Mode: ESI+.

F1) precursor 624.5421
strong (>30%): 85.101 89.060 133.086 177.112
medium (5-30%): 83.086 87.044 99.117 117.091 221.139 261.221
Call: Likely formula C34H70O8 ([M+NH4]+, ion C34H74NO8+). The spectrum may be mixed. RT 268 s. Collision energy 35.

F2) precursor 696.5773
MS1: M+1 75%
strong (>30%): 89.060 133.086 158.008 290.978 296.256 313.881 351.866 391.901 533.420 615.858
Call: Best ion formula, uncertain: C41H78NO7+. This scan alone may not settle the call. Much of the strong signal is not assigned to this ion. RT 268 s. Collision energy 35.

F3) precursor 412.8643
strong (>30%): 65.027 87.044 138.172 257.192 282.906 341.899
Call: Reads as inorganic or metal-containing ion. This scan alone may not settle the call. RT 268 s. Collision energy 35.

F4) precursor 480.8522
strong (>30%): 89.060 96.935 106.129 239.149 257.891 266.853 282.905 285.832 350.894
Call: Reads as inorganic or metal-containing ion. The spectrum may be mixed. RT 269 s. Collision energy 35.

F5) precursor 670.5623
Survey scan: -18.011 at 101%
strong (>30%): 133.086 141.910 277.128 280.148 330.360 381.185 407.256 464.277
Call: Best ion formula, uncertain: C39H76NO7+. Much of the strong signal is not assigned to this ion. RT 269 s. Collision energy 35.

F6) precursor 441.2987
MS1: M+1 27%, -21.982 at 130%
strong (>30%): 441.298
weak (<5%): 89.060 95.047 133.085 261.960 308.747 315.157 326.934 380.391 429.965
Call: Ion formula C26H42NaO4+; adduct and structure open. This scan alone may not settle the call. RT 269 s. Collision energy 35.

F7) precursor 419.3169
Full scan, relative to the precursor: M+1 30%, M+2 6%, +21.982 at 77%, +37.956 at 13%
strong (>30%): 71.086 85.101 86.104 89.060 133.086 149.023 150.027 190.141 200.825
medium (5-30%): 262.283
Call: Assigned ions: 149.023 C8H5O3+, 85.101 C6H13+, 71.086 C5H11+. Best ion formula, uncertain: C26H43O4+. RT 269 s. Collision energy 35.
Structure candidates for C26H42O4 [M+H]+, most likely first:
Diisononyl phthalate, CC(C)CCCCCCOC(=O)c1ccccc1C(=O)OCCCCCCC(C)C 0.09
Octyl decyl phthalate, CCCCCCCCCCOC(=O)c1ccccc1C(=O)OCCCCCCCC 0.05
Maxacalcitol, C=C1C(=CC=C2CCCC3(C)C2CCC3C(C)OCCC(C)(C)O)CC(O)CC1O 0.04
not listed 0.82

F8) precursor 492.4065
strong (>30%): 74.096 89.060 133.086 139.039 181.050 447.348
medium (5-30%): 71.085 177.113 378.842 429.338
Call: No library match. Formula: undetermined. Neutral losses: C2H7N to 447.348. Low-mass fragments fit 139.039 C7H7O3+, 89.060 C4H9O2+, 74.096 C4H12N+, 71.085 C5H11+. The spectrum may be mixed. RT 270 s. Collision energy 35.

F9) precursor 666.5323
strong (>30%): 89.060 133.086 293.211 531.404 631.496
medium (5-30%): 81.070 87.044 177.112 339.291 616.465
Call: Best ion formula, uncertain: C39H72NO7+. This scan alone may not settle the call. The spectrum may be mixed. RT 270 s. Collision energy 35.

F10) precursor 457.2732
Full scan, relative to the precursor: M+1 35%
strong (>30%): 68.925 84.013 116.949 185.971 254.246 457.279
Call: Best ion formula, uncertain: C26H42KO4+. Another ion of the same compound would help confirm this. RT 270 s. Collision energy 35.

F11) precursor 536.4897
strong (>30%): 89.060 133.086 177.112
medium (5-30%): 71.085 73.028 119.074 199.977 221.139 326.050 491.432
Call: Likely formula C30H62O6 ([M+NH4]+, ion C30H66NO6+). The spectrum may be mixed. RT 270 s. Collision energy 35.
Structure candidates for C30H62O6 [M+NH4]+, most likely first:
CCCCCCCCCCCCCCCCCCCCOCCOCCOCCOCCOCCO (in silico) 0.20
not listed 0.80

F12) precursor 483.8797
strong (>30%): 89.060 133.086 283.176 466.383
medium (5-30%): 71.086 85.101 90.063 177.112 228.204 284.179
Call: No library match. Formula: undetermined. Low-mass fragments fit 89.060 C4H9O2+, 85.101 C6H13+, 71.086 C5H11+. The spectrum may be mixed. RT 271 s. Collision energy 35.

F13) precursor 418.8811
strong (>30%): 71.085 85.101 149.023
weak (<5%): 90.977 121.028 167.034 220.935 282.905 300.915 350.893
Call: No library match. Formula: undetermined. Low-mass fragments fit 85.101 C6H13+, 71.085 C5H11+. The spectrum may be mixed. RT 271 s. Collision energy 35.

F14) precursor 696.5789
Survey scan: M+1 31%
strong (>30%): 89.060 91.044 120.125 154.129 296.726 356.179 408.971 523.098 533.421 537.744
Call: Best ion formula, uncertain: C41H78NO7+. This scan alone may not settle the call. Much of the strong signal is not assigned to this ion. RT 271 s. Collision energy 35.

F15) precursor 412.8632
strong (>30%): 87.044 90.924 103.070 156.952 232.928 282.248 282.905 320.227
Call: Reads as inorganic or metal-containing ion. This scan alone may not settle the call. RT 273 s. Collision energy 35.

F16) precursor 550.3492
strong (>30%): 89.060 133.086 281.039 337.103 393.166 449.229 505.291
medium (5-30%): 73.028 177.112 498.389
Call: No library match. Formula candidates: C29H48N3O7+ 0.56. The first would be C29H47N3O7 as [M+H]+. Under C29H48N3O7+: assigned ions: 505.291 C27H41N2O7+, 449.229 C23H33N2O7+, 393.166 C19H25N2O7+, 337.103 C15H17N2O7+. Neutral losses: C2H7N to 505.291. The spectrum may be mixed. RT 273 s. Collision energy 35.

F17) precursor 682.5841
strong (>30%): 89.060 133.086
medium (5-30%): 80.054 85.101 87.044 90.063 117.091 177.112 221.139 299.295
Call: Likely formula C37H76O9 ([M+NH4]+, ion C37H80NO9+). The spectrum may be mixed. RT 273 s. Collision energy 35.
Structure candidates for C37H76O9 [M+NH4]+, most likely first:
CCCCCCCCCCCCCCCCCCOCC(C)OCC(C)OCC(C)OCCOCCOCCOCCOCCO (in silico) 0.06
CCCCCCCCCCCCCCCOCCOCCOCCOCCOCCOCCOCCOCCOCCCCCC 0.04
CCCCCCCCCCCCCCCCCCCCCOCCOCCOCCOCCOCCOCCOCCOCCO (in silico) 0.04
CCCCCCCCCCCCCCCCCCCOCC(C)OCC(C)OCCOCCOCCOCCOCCOCCO (in silico) 0.03
not listed 0.83

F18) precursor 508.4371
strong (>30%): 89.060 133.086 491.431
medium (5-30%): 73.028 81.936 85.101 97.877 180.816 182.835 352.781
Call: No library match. Formula: undetermined. Low-mass fragments fit 89.060 C4H9O2+, 85.101 C6H13+, 73.028 C3H5O2+. The spectrum may be mixed. RT 273 s. Collision energy 35.

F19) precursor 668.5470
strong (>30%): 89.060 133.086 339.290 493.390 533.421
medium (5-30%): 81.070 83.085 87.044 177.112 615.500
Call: Likely formula C39H70O7 ([M+NH4]+, ion C39H74NO7+). This scan alone may not settle the call. The spectrum may be mixed. RT 274 s. Collision energy 35.

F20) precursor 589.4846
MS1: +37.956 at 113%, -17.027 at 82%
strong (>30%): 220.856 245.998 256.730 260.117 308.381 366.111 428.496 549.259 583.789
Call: Ion formula C37H65O5+; adduct and structure open. This scan alone may not settle the call. Much of the strong signal is not assigned to this ion. RT 274 s. Collision energy 35.

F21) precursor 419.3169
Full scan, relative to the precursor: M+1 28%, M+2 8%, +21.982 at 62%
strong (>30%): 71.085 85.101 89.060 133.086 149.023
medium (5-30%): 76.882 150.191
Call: Ion formula C26H43O4+; adduct and structure open. This scan alone may not settle the call. RT 274 s. Collision energy 35.
Structure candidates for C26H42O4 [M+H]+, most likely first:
Diisononyl phthalate, CC(C)CCCCCCOC(=O)c1ccccc1C(=O)OCCCCCCC(C)C 0.14
Octyl decyl phthalate, CCCCCCCCCCOC(=O)c1ccccc1C(=O)OCCCCCCCC 0.04
CC(C)CCCCCCCCCCCOC(=O)c1ccccc1C(=O)OCC(C)C 0.03
bis(2-ethylheptyl) benzene-1,2-dicarboxylate, CCCCCC(CC)COC(=O)c1ccccc1C(=O)OCC(CC)CCCCC 0.03
not listed 0.76

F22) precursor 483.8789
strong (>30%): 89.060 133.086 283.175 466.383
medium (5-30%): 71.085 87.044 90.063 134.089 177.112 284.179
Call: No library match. Formula: undetermined. Low-mass fragments fit 89.060 C4H9O2+, 87.044 C4H7O2+, 71.085 C5H11+. The spectrum may be mixed. RT 274 s. Collision energy 35.

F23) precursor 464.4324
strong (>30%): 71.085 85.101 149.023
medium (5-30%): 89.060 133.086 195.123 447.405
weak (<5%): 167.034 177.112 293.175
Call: Ion formula C26H58NO5+; adduct and structure open. This scan alone may not settle the call. The spectrum may be mixed. RT 275 s. Collision energy 35.

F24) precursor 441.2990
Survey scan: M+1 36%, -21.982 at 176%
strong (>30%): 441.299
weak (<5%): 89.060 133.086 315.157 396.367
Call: Best ion formula, uncertain: C26H42NaO4+. Class: Benzene and substituted derivatives. This scan alone may not settle the call. RT 275 s. Collision energy 35.
Structure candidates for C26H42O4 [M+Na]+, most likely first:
Diisononyl phthalate, CC(C)CCCCCCOC(=O)c1ccccc1C(=O)OCCCCCCC(C)C 0.30
Bis(3,5,5-trimethylhexyl) phthalate, CC(CCOC(=O)c1ccccc1C(=O)OCCC(C)CC(C)(C)C)CC(C)(C)C 0.03
not listed 0.67

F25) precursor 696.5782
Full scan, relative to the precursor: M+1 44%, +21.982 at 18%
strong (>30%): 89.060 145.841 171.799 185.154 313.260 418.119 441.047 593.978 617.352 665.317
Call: Best ion formula, uncertain: C41H78NO7+. This scan alone may not settle the call. Much of the strong signal is not assigned to this ion. RT 275 s. Collision energy 35.

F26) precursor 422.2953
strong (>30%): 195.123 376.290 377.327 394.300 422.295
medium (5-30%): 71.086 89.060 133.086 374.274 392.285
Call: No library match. Formula: undetermined. Neutral losses: CO to 394.300, CH2O2 to 376.290. Low-mass fragments fit 89.060 C4H9O2+, 71.086 C5H11+. The spectrum may be mixed. RT 275 s. Collision energy 35.

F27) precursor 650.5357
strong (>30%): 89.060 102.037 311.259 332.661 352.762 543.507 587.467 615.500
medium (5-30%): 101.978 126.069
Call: Fragments: 615.500 C39H67O5+, 587.467 C37H63O5+, 311.259 C19H35O3+. Best ion formula, uncertain: C39H72NO6+. The spectrum may be mixed. RT 276 s. Collision energy 35.

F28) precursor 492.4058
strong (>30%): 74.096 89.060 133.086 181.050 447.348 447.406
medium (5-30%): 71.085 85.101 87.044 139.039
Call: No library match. Formula: undetermined. Neutral losses: C2H7N to 447.348. Low-mass fragments fit 139.039 C7H7O3+, 89.060 C4H9O2+, 85.101 C6H13+, 74.096 C4H12N+, 71.085 C5H11+. The spectrum may be mixed. RT 276 s. Collision energy 35.

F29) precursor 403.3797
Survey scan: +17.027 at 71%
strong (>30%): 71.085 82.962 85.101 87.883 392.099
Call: Ion formula C24H51O4+; adduct and structure open. This scan alone may not settle the call. RT 276 s. Collision energy 35.
Structure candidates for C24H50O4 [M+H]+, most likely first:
2-[2-(2-octadecoxyethoxy)ethoxy]ethanol, CCCCCCCCCCCCCCCCCCOCCOCCOCCO 0.10
2,2-didecoxybutane-1,3-diol, CCCCCCCCCCOC(CO)(OCCCCCCCCCC)C(C)O 0.06
1-(1-hydroxydodecylperoxy)dodecan-1-ol, CCCCCCCCCCCC(O)OOC(O)CCCCCCCCCCC 0.04
not listed 0.80

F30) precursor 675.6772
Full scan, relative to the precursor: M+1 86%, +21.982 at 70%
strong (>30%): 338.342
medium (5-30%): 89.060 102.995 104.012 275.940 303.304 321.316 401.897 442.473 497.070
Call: Ion formula C44H87N2O2+; adduct and structure open. This scan alone may not settle the call. RT 276 s. Collision energy 35.

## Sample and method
Organism or sample type: Homo sapiens
Acquired on: Obitrap ID-X Tribrid
Time: 2-10 days (fresh, pre-placement)
Material: tibial bone
Method: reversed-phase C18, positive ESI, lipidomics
Decomposition stage: Fresh
Clinical group: deceased body donor
Title: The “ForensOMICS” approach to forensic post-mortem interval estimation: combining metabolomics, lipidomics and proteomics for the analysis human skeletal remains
